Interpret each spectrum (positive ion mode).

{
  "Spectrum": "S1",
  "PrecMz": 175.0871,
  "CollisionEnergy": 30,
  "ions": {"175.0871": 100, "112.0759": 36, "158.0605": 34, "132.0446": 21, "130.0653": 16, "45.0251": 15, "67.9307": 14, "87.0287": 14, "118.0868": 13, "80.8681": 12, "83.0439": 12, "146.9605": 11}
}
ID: The ion is C10H11N2O+. This scan alone may not settle the call.

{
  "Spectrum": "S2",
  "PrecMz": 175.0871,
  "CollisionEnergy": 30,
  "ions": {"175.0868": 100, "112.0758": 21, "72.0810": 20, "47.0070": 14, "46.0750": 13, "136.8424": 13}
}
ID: The ion is C10H11N2O+. This scan alone may not settle the call.

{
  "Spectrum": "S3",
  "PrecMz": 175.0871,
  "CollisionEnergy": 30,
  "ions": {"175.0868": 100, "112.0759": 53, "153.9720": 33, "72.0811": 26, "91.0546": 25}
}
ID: The ion is C10H11N2O+. This scan alone may not settle the call.

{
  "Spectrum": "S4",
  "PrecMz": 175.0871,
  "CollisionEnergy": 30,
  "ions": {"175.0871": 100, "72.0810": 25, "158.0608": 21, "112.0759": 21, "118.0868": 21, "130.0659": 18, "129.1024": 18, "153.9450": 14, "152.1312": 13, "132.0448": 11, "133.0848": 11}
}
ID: Peaks explained: 158.0608 C10H8NO+, 132.0448 C8H6NO+, 130.0659 C9H8N+. Best ion formula, uncertain: C10H11N2O+.

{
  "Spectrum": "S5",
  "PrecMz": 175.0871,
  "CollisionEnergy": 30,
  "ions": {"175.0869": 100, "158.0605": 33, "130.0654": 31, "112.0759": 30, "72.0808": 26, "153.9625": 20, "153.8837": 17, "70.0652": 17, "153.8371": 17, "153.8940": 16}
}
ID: Fragment formulas: 158.0605 C10H8NO+, 130.0654 C9H8N+, 70.0652 C4H8N+. Best ion formula, uncertain: C10H11N2O+.

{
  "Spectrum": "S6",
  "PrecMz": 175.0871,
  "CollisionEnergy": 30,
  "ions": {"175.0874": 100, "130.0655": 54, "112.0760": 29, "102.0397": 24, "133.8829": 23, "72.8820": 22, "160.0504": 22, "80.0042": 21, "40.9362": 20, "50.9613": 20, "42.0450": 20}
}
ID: The ion is C10H11N2O+. This scan alone may not settle the call.

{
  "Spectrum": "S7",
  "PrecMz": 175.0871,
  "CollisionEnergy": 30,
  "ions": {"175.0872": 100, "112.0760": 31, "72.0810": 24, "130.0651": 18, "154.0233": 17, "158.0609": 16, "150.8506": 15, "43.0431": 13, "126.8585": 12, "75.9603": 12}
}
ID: The ion is C10H11N2O+. This scan alone may not settle the call.

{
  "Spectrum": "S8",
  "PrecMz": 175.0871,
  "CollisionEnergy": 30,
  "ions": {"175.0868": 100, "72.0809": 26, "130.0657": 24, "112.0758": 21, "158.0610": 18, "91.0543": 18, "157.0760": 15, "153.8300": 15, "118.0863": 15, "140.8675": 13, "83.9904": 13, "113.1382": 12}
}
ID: Main product ions: 158.0610 C10H8NO+, 130.0657 C9H8N+. Likely formula C10H10N2O ([M+H]+, ion C10H11N2O+).

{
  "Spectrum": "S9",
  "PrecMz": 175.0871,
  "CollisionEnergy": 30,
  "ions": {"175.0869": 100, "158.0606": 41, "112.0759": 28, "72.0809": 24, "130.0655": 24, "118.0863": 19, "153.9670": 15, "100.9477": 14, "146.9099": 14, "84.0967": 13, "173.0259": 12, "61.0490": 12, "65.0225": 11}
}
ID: The ion is C10H11N2O+. This scan alone may not settle the call.

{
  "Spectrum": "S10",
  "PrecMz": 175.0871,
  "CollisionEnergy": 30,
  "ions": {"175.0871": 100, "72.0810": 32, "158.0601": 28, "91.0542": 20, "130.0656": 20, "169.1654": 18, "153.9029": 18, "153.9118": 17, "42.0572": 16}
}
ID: The ion is C10H11N2O+. This scan alone may not settle the call.

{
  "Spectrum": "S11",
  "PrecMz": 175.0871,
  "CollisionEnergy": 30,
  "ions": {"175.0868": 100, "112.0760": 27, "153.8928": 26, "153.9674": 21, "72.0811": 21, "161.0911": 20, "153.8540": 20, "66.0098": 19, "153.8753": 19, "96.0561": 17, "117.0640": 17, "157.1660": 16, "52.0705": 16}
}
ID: The ion is C10H11N2O+. This scan alone may not settle the call.

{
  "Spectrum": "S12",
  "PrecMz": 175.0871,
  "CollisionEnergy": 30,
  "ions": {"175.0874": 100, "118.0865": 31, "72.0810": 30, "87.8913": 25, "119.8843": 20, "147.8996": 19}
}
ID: The ion is C10H11N2O+. This scan alone may not settle the call.

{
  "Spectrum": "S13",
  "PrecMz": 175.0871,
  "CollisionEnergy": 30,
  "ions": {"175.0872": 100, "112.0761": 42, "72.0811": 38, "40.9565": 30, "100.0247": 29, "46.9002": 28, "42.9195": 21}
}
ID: The ion is C10H11N2O+. This scan alone may not settle the call.

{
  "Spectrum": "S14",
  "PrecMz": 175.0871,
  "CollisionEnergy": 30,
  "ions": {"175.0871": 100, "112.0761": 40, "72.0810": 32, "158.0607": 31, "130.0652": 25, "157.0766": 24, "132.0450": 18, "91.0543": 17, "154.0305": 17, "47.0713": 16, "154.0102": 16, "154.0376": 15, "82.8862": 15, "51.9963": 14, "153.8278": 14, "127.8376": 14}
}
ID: The ion is C10H11N2O+. This scan alone may not settle the call.

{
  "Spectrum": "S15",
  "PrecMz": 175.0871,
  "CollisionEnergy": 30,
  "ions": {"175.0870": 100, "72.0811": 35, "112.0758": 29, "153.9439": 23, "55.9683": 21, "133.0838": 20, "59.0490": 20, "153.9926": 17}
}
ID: The ion is C10H11N2O+. This scan alone may not settle the call.

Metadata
Species: Bacteroides uniformis
Acquired on: Thermo Orbitrap Exploris 480
Preparation in this study: Cell-free culture supernatants cleaned by C18 96-well SPE, eluted with 80% acetonitrile, reconstituted in 2% acetonitrile. Reversed-phase UPLC (CORTECS T3), positive ESI, Exploris 480 PRM, quantified in Skyline.
Sample metadata: material: culture supernatant; strain: strain A7; medium: tryptic soy broth; condition: Control; chromatography: Reversed phase; CORTECS UPLC T3 (50 x 2.1mm, 1.6um)
Data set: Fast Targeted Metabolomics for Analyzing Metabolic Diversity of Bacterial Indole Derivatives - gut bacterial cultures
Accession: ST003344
